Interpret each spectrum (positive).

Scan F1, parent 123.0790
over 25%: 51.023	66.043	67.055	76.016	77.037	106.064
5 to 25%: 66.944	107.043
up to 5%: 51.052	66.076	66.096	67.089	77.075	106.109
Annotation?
C8H11O+; most likely C8H10O as [M+H]+. No structure assigned. Estimated probability 0.83. Retention 38.2 min.
Possible structures for C8H10O [M+H]+ (probability): 3,4-Xylenol, Cc1ccc(O)cc1C 29%; Ethyl phenyl ether, CCOc1ccccc1 6%; 2-Ethylphenol, CCc1ccccc1O 5%; something else 60%
Annotated peaks: 51.023 C4H3+ (C4H8O lost); 77.037 C6H5+ (C2H6O lost)

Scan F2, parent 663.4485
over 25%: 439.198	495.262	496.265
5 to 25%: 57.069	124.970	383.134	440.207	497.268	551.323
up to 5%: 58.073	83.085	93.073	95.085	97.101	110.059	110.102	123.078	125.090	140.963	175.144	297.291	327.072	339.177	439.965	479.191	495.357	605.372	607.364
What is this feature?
Formula candidates: C35H69O7P2+ 0.18. Fragments with one fitting formula: 57.069 C4H9+. Retention 38.7 min.

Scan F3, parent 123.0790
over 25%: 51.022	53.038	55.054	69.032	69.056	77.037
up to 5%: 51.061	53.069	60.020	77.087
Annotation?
C8H11O+; most likely C8H10O as [M+H]+. No structure assigned. Estimated probability 0.89. Retention 37.9 min.
Annotated peaks: 51.022 C4H3+ (C4H8O lost); 53.038 C4H5+ (C4H6O lost); 55.054 C4H7+ (C4H4O lost); 69.032 C4H5O+ (C4H6 lost); 77.037 C6H5+ (C2H6O lost)

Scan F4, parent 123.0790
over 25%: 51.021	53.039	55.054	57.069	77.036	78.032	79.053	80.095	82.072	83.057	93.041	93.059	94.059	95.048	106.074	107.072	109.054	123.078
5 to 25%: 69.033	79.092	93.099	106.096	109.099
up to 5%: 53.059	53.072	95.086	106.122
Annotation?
C8H11O+; most likely C8H10O as [M+H]+. No structure assigned. Some main peaks are unassigned, so the spectrum may be mixed. Retention 38.5 min.

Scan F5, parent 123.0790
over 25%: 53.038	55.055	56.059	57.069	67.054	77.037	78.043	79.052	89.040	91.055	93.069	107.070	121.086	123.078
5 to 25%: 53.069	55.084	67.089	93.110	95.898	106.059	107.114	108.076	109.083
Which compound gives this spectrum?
Mass differences fit CH2O to 93.069, C2H6O to 77.037. Fragments with one fitting formula: 93.069 C7H9+, 77.037 C6H5+, 67.054 C5H7+, 57.069 C4H9+, 53.038 C4H5+. Retention 38.2 min.

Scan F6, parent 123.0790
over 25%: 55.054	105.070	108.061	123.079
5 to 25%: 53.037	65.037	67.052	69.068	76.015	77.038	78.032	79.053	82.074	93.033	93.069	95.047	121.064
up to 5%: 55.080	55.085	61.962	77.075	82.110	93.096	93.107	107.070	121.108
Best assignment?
Composition C8H11O+; not identified further. This scan alone may not settle the call. Retention 38.4 min.

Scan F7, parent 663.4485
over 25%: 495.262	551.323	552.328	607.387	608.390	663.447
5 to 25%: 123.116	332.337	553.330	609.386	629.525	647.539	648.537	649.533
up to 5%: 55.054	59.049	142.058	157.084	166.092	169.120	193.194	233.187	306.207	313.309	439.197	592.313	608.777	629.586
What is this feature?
[M+H]+ of C42H63O4P, probably Tris(2,4-di-tert-butylphenyl)phosphate, CC(C)(C)c1ccc(OP(=O)(Oc2ccc(C(C)(C)C)cc2C(C)(C)C)Oc2ccc(C(C)(C)C)cc2C(C)(C)C)c(C(C)(C)C)c1. Estimated probability 0.83. Retention 38.7 min.
Possible structures for C42H63O4P [M+H]+ (probability): Tris(2,4-di-tert-butylphenyl)phosphate, CC(C)(C)c1ccc(OP(=O)(Oc2ccc(C(C)(C)C)cc2C(C)(C)C)Oc2ccc(C(C)(C)C)cc2C(C)(C)C)c(C(C)(C)C)c1 83%; something else 17%
Annotated peaks: 55.054 C4H7+; 59.049 C3H7O+; 123.116 C9H15+; 193.194 C14H25+; 233.187 C16H25O+; 439.197 C26H32O4P+; 495.262 C30H40O4P+; 551.323 C34H48O4P+; 607.387 C38H56O4P+ (C4H8 lost); 663.447 precursor

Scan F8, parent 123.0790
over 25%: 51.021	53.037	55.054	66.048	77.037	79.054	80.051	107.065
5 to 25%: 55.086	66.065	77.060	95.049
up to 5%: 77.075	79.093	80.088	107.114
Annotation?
Composition C8H11O+; not identified further. This scan alone may not settle the call. Estimated probability 0.94. Retention 37.9 min.
Annotated peaks: 53.037 C4H5+ (C4H6O lost); 55.054 C4H7+ (C4H4O lost); 77.037 C6H5+ (C2H6O lost); 79.054 C6H7+ (C2H4O lost); 95.049 C6H7O+ (C2H4 lost)

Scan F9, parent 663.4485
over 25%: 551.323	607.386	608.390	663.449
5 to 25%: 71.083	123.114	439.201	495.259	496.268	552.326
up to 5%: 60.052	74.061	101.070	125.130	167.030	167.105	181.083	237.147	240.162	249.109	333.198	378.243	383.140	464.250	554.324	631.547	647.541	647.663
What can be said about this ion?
[M+H]+ of C42H63O4P, probably Tris(2,4-di-tert-butylphenyl)phosphate, CC(C)(C)c1ccc(OP(=O)(Oc2ccc(C(C)(C)C)cc2C(C)(C)C)Oc2ccc(C(C)(C)C)cc2C(C)(C)C)c(C(C)(C)C)c1. Estimated probability 0.84. Retention 38.8 min.
Possible structures for C42H63O4P [M+H]+ (probability): Tris(2,4-di-tert-butylphenyl)phosphate, CC(C)(C)c1ccc(OP(=O)(Oc2ccc(C(C)(C)C)cc2C(C)(C)C)Oc2ccc(C(C)(C)C)cc2C(C)(C)C)c(C(C)(C)C)c1 84%; something else 16%
Annotated peaks: 439.201 C26H32O4P+; 495.259 C30H40O4P+; 551.323 C34H48O4P+; 607.386 C38H56O4P+ (C4H8 lost); 663.449 precursor

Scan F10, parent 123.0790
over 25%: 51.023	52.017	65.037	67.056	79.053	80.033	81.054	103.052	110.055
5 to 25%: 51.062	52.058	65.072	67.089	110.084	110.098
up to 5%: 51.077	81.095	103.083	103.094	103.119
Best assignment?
Tentative composition C8H11O+. Some main peaks are unassigned, so the spectrum may be mixed. Retention 38.3 min.

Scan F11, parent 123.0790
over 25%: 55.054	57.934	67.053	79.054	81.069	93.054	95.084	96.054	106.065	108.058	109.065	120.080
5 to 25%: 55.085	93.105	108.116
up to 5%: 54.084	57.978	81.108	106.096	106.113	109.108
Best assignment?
Mass differences fit CO to 95.084, C2H2O to 81.069. Fragments with one fitting formula: 109.065 C7H9O+, 95.084 C7H11+, 81.069 C6H9+, 79.054 C6H7+, 67.053 C5H7+, 55.054 C4H7+. Retention 38.2 min.

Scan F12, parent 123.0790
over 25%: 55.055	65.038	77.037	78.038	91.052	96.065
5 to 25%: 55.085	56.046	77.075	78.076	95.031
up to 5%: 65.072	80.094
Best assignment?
C8H11O+; most likely C8H10O as [M+H]+. No structure assigned. Estimated probability 0.80. Retention 38.2 min.
Possible structures for C8H10O [M+H]+ (probability): 2-Methylanisole, COc1ccccc1C 11%; 3-Methylanisole, COc1cccc(C)c1 6%; 4-Methylanisole, COc1ccc(C)cc1 5%; something else 78%
Annotated peaks: 55.055 C4H7+ (C4H4O lost); 65.038 C5H5+ (C3H6O lost); 77.037 C6H5+ (C2H6O lost)

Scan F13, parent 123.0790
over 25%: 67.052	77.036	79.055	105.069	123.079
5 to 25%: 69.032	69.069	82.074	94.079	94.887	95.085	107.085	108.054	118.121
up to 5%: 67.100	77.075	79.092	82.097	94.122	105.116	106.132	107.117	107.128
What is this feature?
Composition C8H11O+; not identified further. This scan alone may not settle the call. Retention 38.1 min.

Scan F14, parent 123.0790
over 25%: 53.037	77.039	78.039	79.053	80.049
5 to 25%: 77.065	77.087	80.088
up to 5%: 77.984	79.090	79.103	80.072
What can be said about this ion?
C8H11O+; most likely C8H10O as [M+H]+. No structure assigned. This scan alone may not settle the call. Estimated probability 0.78. Retention 38.1 min.
Annotated peaks: 77.039 C6H5+ (C2H6O lost); 79.053 C6H7+ (C2H4O lost)

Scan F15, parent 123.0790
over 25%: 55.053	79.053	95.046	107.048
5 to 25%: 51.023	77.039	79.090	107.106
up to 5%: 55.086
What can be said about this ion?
C8H11O+; most likely C8H10O as [M+H]+. No structure assigned. Estimated probability 0.76. Retention 38.4 min.
Possible structures for C8H10O [M+H]+ (probability): 3,4-Xylenol, Cc1ccc(O)cc1C 11%; 3,5-dimethylcyclohexa-2,5-dien-1-one, CC1=CC(=O)C=C(C)C1 5%; 2,4-dimethylphenol, Cc1ccc(O)c(C)c1 4%; 2,3-dimethylphenol, Cc1cccc(O)c1C 4%; 2,6-Xylenol, Cc1cccc(C)c1O 4%; something else 72%
Annotated peaks: 51.023 C4H3+ (C4H8O lost); 55.053 C4H7+ (C4H4O lost); 77.039 C6H5+ (C2H6O lost); 79.053 C6H7+ (C2H4O lost); 107.048 C7H7O+ (CH4 lost)

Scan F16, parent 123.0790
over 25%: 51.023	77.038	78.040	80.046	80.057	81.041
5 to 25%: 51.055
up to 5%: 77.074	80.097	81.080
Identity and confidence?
C8H11O+; most likely C8H10O as [M+H]+. No structure assigned. Some main peaks are unassigned, so the spectrum may be mixed. Retention 38.6 min.

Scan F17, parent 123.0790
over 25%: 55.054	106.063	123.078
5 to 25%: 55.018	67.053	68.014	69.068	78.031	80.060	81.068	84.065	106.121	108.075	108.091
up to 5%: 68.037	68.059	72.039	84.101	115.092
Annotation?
Tentative composition C8H11O+. Estimated probability 0.77. Retention 38.6 min.
Annotated peaks: 55.018 C3H3O+ (C5H8 lost); 55.054 C4H7+ (C4H4O lost); 67.053 C5H7+ (C3H4O lost); 81.068 C6H9+ (C2H2O lost); 123.078 precursor

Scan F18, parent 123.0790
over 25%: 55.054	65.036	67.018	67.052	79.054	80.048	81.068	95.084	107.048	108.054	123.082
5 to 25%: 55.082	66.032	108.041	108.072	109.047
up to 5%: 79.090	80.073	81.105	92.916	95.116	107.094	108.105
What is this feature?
Mass differences fit CO to 95.084, C2H2O to 81.068. Fragments with one fitting formula: 108.054 C5H6N3+, 80.048 C5H6N+, 79.054 C6H7+, 67.018 C4H3O+, 55.054 C4H7+. Retention 37.8 min.

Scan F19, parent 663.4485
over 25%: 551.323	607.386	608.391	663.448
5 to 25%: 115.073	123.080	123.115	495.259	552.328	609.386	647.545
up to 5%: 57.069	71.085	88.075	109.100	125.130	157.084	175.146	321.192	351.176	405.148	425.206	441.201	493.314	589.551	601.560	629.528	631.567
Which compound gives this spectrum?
[M+H]+ of C42H63O4P, probably Tris(2,4-di-tert-butylphenyl)phosphate, CC(C)(C)c1ccc(OP(=O)(Oc2ccc(C(C)(C)C)cc2C(C)(C)C)Oc2ccc(C(C)(C)C)cc2C(C)(C)C)c(C(C)(C)C)c1. Class: Organic phosphoric acids and derivatives. Estimated probability 0.84. Retention 38.8 min.
Possible structures for C42H63O4P [M+H]+ (probability): Tris(2,4-di-tert-butylphenyl)phosphate, CC(C)(C)c1ccc(OP(=O)(Oc2ccc(C(C)(C)C)cc2C(C)(C)C)Oc2ccc(C(C)(C)C)cc2C(C)(C)C)c(C(C)(C)C)c1 84%; something else 16%
Annotated peaks: 123.080 C8H11O+; 123.115 C9H15+; 495.259 C30H40O4P+; 551.323 C34H48O4P+; 607.386 C38H56O4P+ (C4H8 lost); 663.448 precursor

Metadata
Species: Brachypodium distachyon and Pseudomonas fluorescens
Mass spectrometer: 6520 Quadrupole Time-of-Flight LC/MS
Material: plant growth solution
Strain: Bd21 and SBW25
Study: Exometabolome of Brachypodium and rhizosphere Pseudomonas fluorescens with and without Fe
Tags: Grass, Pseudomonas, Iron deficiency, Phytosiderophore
